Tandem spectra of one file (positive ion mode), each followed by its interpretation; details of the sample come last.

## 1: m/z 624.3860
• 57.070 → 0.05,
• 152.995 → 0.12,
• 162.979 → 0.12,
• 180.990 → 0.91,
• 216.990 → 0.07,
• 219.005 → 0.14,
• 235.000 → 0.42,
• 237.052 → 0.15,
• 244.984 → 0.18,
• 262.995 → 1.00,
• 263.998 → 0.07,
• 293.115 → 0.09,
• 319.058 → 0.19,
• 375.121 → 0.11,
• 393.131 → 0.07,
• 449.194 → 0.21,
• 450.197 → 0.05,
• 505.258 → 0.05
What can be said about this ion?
Tentative composition C30H59NO10P+. Retention 5.1 min.
Assigned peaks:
  57.070 C4H9+
  152.995 C3H6O5P+
  162.979 C4H4O5P+
  180.990 C4H6O6P+
  216.990 C7H6O6P+
  219.005 C7H8O6P+
  235.000 C7H8O7P+
  237.052 C8H14O6P+
  244.984 C8H6O7P+
  262.995 C8H8O8P+
  293.115 C12H22O6P+
  319.058 C12H16O8P+

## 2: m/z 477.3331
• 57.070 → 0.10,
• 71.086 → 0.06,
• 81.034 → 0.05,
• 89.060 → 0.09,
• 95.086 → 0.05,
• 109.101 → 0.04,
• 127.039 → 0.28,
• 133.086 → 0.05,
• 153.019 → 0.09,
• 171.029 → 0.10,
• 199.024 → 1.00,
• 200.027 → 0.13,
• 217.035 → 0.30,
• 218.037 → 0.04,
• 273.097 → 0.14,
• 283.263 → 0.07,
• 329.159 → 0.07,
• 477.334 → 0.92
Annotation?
Low-mass fragments fit 89.060 C4H9O2+, 71.086 C5H11+, 57.070 C4H9+. Formula: undetermined. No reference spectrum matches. Retention 5.1 min.

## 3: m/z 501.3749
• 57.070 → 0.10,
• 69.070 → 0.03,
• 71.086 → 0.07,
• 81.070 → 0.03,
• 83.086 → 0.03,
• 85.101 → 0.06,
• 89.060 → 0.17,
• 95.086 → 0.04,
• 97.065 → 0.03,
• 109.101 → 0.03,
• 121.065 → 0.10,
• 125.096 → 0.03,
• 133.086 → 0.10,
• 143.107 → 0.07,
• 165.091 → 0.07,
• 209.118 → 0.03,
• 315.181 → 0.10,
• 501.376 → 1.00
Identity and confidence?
Low-mass fragments fit 109.101 C8H13+, 95.086 C7H11+, 89.060 C4H9O2+, 85.101 C6H13+, 83.086 C6H11+, 81.070 C6H9+, 71.086 C5H11+, 69.070 C5H9+, 57.070 C4H9+. Formula: undetermined. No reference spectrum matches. Retention 5.1 min.

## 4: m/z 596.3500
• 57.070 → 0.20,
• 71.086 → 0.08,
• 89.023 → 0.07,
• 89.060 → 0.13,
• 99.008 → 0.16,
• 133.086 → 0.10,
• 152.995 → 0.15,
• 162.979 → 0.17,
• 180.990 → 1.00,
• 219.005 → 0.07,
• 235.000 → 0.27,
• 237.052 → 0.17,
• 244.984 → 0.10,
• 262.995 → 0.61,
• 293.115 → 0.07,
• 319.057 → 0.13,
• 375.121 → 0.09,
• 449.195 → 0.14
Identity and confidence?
Low-mass fragments fit 99.008 C4H3O3+, 89.060 C4H9O2+, 89.023 C3H5O3+, 71.086 C5H11+, 57.070 C4H9+. Formula: undetermined. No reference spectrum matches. Retention 5.1 min.

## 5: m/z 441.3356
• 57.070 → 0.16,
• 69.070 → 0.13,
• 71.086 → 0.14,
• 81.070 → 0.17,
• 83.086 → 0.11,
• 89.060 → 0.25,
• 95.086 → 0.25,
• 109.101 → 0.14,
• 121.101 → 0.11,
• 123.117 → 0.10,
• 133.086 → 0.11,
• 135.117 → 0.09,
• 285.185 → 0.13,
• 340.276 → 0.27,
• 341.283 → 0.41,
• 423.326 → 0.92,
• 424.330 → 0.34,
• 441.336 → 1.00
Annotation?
Ion C29H45O3+, likely [M+H]+ of C29H44O3; structure open. Retention 5.2 min.
Assigned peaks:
  57.070 C4H9+
  69.070 C5H9+
  71.086 C5H11+
  81.070 C6H9+
  83.086 C6H11+
  95.086 C7H11+
  109.101 C8H13+
  121.101 C9H13+
  123.117 C9H15+
  135.117 C10H15+
  285.185 C19H25O2+
  340.276 C24H36O+•
  341.283 C24H37O+
  423.326 C29H43O2+ (loss of H2O)
  441.336 precursor

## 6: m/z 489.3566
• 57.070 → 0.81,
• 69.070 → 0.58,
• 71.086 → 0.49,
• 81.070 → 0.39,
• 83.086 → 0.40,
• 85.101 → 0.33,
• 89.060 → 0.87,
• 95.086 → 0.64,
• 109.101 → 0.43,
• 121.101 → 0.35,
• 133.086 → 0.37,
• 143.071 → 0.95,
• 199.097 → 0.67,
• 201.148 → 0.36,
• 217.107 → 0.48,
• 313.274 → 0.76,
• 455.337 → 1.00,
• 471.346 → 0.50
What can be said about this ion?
Composition C30H49O5+; not identified further. This scan alone may not settle the call. Retention 5.2 min.
Assigned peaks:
  57.070 C4H9+
  69.070 C5H9+
  71.086 C5H11+
  81.070 C6H9+
  83.086 C6H11+
  85.101 C6H13+
  95.086 C7H11+
  109.101 C8H13+
  121.101 C9H13+
  143.071 C7H11O3+
  199.097 C10H15O4+
  201.148 C11H21O3+
  217.107 C10H17O5+
  313.274 C19H37O3+
  471.346 C30H47O4+ (loss of H2O)

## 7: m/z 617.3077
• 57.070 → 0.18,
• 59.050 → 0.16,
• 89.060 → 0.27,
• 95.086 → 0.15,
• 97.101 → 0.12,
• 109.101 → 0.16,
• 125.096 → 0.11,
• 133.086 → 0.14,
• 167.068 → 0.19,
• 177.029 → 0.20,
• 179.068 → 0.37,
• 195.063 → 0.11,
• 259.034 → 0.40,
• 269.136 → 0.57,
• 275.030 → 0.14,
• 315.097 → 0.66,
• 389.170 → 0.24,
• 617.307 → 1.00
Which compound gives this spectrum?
Low-mass fragments fit 109.101 C8H13+, 97.101 C7H13+, 95.086 C7H11+, 89.060 C4H9O2+, 59.050 C3H7O+, 57.070 C4H9+. Formula: undetermined. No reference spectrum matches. Retention 5.2 min.

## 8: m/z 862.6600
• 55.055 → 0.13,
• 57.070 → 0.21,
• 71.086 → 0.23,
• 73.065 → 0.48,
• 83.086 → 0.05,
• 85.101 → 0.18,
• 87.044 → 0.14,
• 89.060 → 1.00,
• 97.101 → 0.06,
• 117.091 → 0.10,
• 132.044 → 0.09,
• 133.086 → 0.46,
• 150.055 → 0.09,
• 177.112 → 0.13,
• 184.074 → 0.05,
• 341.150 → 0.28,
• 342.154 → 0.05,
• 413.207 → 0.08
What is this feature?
Low-mass fragments fit 97.101 C7H13+, 89.060 C4H9O2+, 87.044 C4H7O2+, 85.101 C6H13+, 73.065 C4H9O+, 71.086 C5H11+, 57.070 C4H9+, 55.055 C4H7+. Formula: undetermined. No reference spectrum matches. Retention 5.2 min.

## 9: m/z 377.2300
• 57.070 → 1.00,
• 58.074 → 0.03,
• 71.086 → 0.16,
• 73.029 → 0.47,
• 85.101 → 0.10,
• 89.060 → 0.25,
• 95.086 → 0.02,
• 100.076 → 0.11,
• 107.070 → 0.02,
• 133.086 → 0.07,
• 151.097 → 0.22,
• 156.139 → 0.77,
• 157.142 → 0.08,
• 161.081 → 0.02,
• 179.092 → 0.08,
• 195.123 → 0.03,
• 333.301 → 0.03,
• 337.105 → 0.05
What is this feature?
Tentative composition C22H33O5+. May be an in-source fragment. Retention 5.2 min.
Assigned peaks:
  57.070 C4H9+
  71.086 C5H11+
  73.029 C3H5O2+
  85.101 C6H13+
  151.097 C6H15O4+
  179.092 C7H15O5+

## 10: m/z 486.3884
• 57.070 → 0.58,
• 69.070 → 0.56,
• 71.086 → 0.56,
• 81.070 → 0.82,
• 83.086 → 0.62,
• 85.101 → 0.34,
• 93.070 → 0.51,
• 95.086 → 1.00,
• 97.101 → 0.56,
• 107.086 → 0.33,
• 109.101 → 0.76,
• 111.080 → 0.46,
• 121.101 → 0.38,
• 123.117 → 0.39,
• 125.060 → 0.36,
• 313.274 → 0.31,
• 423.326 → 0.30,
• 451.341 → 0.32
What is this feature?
Low-mass fragments fit 123.117 C9H15+, 121.101 C9H13+, 109.101 C8H13+, 107.086 C8H11+, 97.101 C7H13+, 95.086 C7H11+, 93.070 C7H9+, 85.101 C6H13+, 83.086 C6H11+, 81.070 C6H9+, 71.086 C5H11+, 69.070 C5H9+, 57.070 C4H9+. Tentative formulas, best first: C26H52N3O5+, score 0.09. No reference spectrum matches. Retention 5.2 min.

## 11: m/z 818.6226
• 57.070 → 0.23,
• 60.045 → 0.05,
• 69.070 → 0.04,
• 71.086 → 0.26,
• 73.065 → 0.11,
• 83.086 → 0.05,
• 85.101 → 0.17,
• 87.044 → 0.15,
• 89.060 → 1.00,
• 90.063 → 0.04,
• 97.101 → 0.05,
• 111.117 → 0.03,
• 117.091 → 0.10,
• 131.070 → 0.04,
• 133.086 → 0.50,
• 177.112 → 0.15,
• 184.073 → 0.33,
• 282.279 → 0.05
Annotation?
Low-mass fragments fit 97.101 C7H13+, 89.060 C4H9O2+, 87.044 C4H7O2+, 85.101 C6H13+, 83.086 C6H11+, 73.065 C4H9O+, 71.086 C5H11+, 57.070 C4H9+. Formula: undetermined. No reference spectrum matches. Retention 5.2 min.

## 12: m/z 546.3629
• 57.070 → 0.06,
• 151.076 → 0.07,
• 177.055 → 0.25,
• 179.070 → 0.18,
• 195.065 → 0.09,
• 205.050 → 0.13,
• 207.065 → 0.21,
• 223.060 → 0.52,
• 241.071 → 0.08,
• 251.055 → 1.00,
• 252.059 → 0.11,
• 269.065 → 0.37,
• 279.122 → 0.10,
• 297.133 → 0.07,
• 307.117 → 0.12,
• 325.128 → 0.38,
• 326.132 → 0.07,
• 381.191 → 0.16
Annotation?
Ion C28H52NO9+, likely [M+NH4]+ of C28H48O9; structure open. Retention 5.2 min.
Assigned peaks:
  57.070 C4H9+
  151.076 C9H11O2+
  177.055 C10H9O3+
  179.070 C10H11O3+
  195.065 C10H11O4+
  205.050 C11H9O4+
  207.065 C11H11O4+
  223.060 C11H11O5+
  241.071 C11H13O6+
  251.055 C12H11O6+
  269.065 C12H13O7+
  279.122 C15H19O5+
  297.133 C15H21O6+

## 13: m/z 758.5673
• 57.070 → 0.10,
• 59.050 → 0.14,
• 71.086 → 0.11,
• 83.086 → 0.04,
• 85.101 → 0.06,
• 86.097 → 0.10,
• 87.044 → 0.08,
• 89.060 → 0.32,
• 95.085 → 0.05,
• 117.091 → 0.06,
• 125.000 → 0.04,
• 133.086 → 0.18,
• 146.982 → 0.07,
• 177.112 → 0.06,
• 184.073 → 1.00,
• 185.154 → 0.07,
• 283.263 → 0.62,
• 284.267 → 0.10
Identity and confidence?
Low-mass fragments fit 89.060 C4H9O2+, 87.044 C4H7O2+, 86.097 C5H12N+, 85.101 C6H13+, 71.086 C5H11+, 59.050 C3H7O+, 57.070 C4H9+. Formula: undetermined. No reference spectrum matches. Retention 5.2 min.

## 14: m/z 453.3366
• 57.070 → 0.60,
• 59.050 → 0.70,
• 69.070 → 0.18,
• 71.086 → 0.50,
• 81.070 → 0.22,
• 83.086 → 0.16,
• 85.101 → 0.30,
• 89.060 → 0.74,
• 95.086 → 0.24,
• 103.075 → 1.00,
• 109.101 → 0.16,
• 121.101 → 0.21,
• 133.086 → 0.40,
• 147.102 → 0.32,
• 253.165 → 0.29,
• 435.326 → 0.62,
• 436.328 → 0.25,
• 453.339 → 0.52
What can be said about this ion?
Composition C30H45O3+; not identified further. This scan alone may not settle the call. Retention 5.2 min.
Assigned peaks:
  57.070 C4H9+
  59.050 C3H7O+
  69.070 C5H9+
  71.086 C5H11+
  81.070 C6H9+
  83.086 C6H11+
  85.101 C6H13+
  95.086 C7H11+
  103.075 C5H11O2+
  109.101 C8H13+
  121.101 C9H13+
  147.102 C7H15O3+
  435.326 C30H43O2+ (loss of H2O)
  453.339 precursor

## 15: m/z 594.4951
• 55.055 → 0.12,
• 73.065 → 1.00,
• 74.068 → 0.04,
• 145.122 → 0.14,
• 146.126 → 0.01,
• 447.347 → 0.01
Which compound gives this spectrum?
Tentative composition C32H68NO8+. Retention 5.2 min.
Ranked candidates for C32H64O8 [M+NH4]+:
  1,6,11,16,21,26,31,36-octaoxacyclotetracontane, C1CCOCCCCOCCCCOCCCCOCCCCOCCCCOCCCCOCCCCOC1, p=0.32
  something else, p=0.68
Assigned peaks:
  55.055 C4H7+
  73.065 C4H9O+
  145.122 C8H17O2+

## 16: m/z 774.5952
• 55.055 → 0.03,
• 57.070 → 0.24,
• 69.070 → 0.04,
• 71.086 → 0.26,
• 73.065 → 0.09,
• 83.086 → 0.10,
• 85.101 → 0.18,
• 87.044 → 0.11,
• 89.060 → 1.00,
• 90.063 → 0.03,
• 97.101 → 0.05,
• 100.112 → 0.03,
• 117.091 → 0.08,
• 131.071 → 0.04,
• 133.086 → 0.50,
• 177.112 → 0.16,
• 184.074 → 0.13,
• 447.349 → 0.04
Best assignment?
Tentative composition C39H84NO13+. Retention 5.2 min.
Ranked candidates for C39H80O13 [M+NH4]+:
  CCCCCCCCCCCCCCCOCCOCCOCCOCCOCCOCCOCCOCCOCCOCCOCCOCCO, p=0.49
  something else, p=0.51
Assigned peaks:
  57.070 C4H9+
  69.070 C5H9+
  71.086 C5H11+
  73.065 C4H9O+
  83.086 C6H11+
  85.101 C6H13+
  87.044 C4H7O2+
  89.060 C4H9O2+
  97.101 C7H13+
  117.091 C6H13O2+
  133.086 C6H13O3+
  177.112 C8H17O4+
  184.074 C9H12O4+•

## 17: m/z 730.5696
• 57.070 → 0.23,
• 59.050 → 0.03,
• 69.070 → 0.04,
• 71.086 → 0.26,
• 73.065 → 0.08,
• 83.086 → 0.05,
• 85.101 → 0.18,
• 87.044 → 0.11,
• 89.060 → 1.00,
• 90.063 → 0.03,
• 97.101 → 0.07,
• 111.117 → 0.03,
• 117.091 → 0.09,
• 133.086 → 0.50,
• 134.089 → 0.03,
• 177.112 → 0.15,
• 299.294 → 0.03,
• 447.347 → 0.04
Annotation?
[M+NH4]+ of C37H76O12; a weak lead is CCCCCCCCCCCCCCCOCCOCCOCCOCCOCCOCCOCCOCCOCCOCCOCCO or something close to it. Retention 5.2 min.
Ranked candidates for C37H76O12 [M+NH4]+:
  CCCCCCCCCCCCCCCOCCOCCOCCOCCOCCOCCOCCOCCOCCOCCOCCO, p=0.51
  something else, p=0.49
Assigned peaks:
  57.070 C4H9+
  71.086 C5H11+
  73.065 C4H9O+
  83.086 C6H11+
  85.101 C6H13+
  87.044 C4H7O2+
  89.060 C4H9O2+
  97.101 C7H13+
  117.091 C6H13O2+
  133.086 C6H13O3+
  177.112 C8H17O4+

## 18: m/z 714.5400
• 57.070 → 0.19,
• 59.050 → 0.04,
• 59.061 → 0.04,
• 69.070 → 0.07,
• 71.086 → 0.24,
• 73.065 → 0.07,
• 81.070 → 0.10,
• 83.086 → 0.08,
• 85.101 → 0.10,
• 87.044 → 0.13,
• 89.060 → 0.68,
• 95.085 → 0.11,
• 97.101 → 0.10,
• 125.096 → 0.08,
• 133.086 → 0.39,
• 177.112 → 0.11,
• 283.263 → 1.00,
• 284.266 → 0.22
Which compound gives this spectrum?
[M+NH4]+ of C36H72O12; a weak lead is CCCCCCCCCCCCCCCC(=O)OCCOCCOCCOCCOCCOCCOCCOCCOCCOCCO or something close to it. Class: Fatty Acyls. Retention 5.2 min.
Ranked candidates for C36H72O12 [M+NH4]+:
  CCCCCCCCCCCCCCCC(=O)OCCOCCOCCOCCOCCOCCOCCOCCOCCOCCO, p=0.60
  something else, p=0.40
Assigned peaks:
  57.070 C4H9+
  59.050 C3H7O+
  69.070 C5H9+
  71.086 C5H11+
  73.065 C4H9O+
  81.070 C6H9+
  83.086 C6H11+
  85.101 C6H13+
  87.044 C4H7O2+
  89.060 C4H9O2+
  95.085 C7H11+
  97.101 C7H13+
  125.096 C8H13O+
  133.086 C6H13O3+
  177.112 C8H17O4+
  283.263 C18H35O2+

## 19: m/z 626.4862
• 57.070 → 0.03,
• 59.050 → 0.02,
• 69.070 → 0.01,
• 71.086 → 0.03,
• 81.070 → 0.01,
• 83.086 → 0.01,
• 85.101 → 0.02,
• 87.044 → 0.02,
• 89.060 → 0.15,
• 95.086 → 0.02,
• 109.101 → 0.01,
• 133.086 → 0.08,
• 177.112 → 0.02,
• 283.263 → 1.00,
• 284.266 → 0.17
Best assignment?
[M+NH4]+ of C32H64O10; probably CCCCCCCCCCCCCCCC(=O)OCCOCCOCCOCCOCCOCCOCCOCCO or a near isomer. Class: Fatty Acyls. Retention 5.2 min.
Ranked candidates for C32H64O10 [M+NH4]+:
  CCCCCCCCCCCCCCCC(=O)OCCOCCOCCOCCOCCOCCOCCOCCO, p=0.79
  something else, p=0.21
Assigned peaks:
  89.060 C4H9O2+
  133.086 C6H13O3+
  283.263 C18H35O2+

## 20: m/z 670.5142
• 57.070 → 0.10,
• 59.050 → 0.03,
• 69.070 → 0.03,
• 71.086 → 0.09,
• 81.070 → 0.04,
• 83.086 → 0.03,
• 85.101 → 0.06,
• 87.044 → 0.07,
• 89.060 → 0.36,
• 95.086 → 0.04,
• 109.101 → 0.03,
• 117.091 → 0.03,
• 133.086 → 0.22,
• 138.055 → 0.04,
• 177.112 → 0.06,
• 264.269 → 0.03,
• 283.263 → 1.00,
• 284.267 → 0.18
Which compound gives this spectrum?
[M+NH4]+ of C34H68O11; probably CCCCCCCCCCCCCCCC(=O)OCCOCCOCCOCCOCCOCCOCCOCCOCCO or a near isomer. Class: Fatty Acyls. Retention 5.2 min.
Ranked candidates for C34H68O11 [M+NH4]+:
  CCCCCCCCCCCCCCCC(=O)OCCOCCOCCOCCOCCOCCOCCOCCOCCO, p=0.74
  something else, p=0.26
Assigned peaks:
  57.070 C4H9+
  71.086 C5H11+
  85.101 C6H13+
  87.044 C4H7O2+
  89.060 C4H9O2+
  133.086 C6H13O3+
  177.112 C8H17O4+
  283.263 C18H35O2+

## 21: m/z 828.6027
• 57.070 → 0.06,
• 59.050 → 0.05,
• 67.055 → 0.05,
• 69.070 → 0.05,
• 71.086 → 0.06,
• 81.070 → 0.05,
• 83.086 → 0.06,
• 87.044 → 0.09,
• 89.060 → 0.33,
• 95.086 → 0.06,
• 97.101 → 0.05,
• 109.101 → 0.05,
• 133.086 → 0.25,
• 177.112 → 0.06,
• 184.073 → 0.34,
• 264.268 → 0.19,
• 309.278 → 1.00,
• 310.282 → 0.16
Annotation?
Low-mass fragments fit 109.101 C8H13+, 95.086 C7H11+, 89.060 C4H9O2+, 87.044 C4H7O2+, 83.086 C6H11+, 71.086 C5H11+, 57.070 C4H9+. Formula: undetermined. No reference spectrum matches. Retention 5.3 min.

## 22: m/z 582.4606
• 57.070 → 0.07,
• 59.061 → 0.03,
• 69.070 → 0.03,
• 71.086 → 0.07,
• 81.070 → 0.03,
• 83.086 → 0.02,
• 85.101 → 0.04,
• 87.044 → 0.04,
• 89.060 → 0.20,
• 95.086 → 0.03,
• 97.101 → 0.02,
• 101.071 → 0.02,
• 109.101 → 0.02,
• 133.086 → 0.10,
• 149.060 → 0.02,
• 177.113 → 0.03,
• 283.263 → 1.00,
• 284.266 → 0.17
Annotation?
[M+NH4]+ of C30H60O9; probably CCCCCCCCCCCCCCCC(=O)OCCOCCOCCOCCOCCOCCOCCO or a near isomer. Retention 5.3 min.
Ranked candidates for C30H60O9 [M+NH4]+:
  CCCCCCCCCCCCCCCC(=O)OCCOCCOCCOCCOCCOCCOCCO, p=0.71
  something else, p=0.29
Assigned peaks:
  57.070 C4H9+
  71.086 C5H11+
  89.060 C4H9O2+
  133.086 C6H13O3+
  283.263 C18H35O2+

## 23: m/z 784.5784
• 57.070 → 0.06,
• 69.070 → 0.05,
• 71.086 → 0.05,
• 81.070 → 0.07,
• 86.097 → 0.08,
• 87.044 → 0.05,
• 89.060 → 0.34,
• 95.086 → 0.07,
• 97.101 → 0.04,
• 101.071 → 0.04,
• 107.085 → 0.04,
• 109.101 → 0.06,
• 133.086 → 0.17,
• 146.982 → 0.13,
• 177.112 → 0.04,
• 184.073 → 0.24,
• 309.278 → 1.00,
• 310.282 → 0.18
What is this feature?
Ion C40H82NO13+, likely [M+NH4]+ of C40H78O13; structure open. This scan alone may not settle the call. Retention 5.3 min.
Ranked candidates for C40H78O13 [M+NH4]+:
  CCCCCCCCC=CCCCCCCCC(=O)OCCOCCOCCOCCOCCOCCOCCOCCOCCOCCOCCO (in silico), p=0.16
  something else, p=0.84
Assigned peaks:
  57.070 C4H9+
  69.070 C5H9+
  71.086 C5H11+
  81.070 C6H9+
  87.044 C4H7O2+
  89.060 C4H9O2+
  95.086 C7H11+
  97.101 C7H13+
  107.085 C8H11+
  109.101 C8H13+
  133.086 C6H13O3+
  184.073 C9H12O4+•
  309.278 C20H37O2+

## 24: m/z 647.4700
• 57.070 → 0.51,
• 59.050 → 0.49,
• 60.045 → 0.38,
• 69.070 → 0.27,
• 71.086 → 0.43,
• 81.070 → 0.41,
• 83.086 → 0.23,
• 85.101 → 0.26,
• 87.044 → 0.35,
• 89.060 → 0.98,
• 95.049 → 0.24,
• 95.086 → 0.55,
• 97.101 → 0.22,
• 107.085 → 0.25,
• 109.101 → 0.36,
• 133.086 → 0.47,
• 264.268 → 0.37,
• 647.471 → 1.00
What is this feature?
Ion C33H68NaO10+, likely [M+Na]+ of C33H68O10; structure open. Class: Organooxygen compounds. Another ion of the same compound would help confirm this. Retention 5.3 min.
Assigned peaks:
  57.070 C4H9+
  59.050 C3H7O+
  69.070 C5H9+
  71.086 C5H11+
  81.070 C6H9+
  83.086 C6H11+
  85.101 C6H13+
  87.044 C4H7O2+
  89.060 C4H9O2+
  95.049 C6H7O+
  95.086 C7H11+
  97.101 C7H13+
  107.085 C8H11+
  109.101 C8H13+
  133.086 C6H13O3+
  647.471 precursor

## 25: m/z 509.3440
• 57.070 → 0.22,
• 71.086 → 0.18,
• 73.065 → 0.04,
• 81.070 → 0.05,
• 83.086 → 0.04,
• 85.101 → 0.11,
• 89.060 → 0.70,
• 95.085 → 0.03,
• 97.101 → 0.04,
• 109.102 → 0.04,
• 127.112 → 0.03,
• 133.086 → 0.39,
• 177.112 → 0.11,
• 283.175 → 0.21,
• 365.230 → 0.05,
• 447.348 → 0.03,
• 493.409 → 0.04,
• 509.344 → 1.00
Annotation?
Tentative composition C27H50NaO7+. Retention 5.3 min.
Assigned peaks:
  57.070 C4H9+
  71.086 C5H11+
  73.065 C4H9O+
  81.070 C6H9+
  83.086 C6H11+
  85.101 C6H13+
  95.085 C7H11+
  97.101 C7H13+
  109.102 C8H13+
  127.112 C8H15O+
  283.175 C12H27O7+
  365.230 C19H34NaO5+
  509.344 precursor

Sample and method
Sample origin: Homo sapiens
MS platform: Q Exactive
Material: oral cavity swab
Time: day 4
Method: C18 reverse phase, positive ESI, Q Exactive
Extract: ethanol-water (9:1)
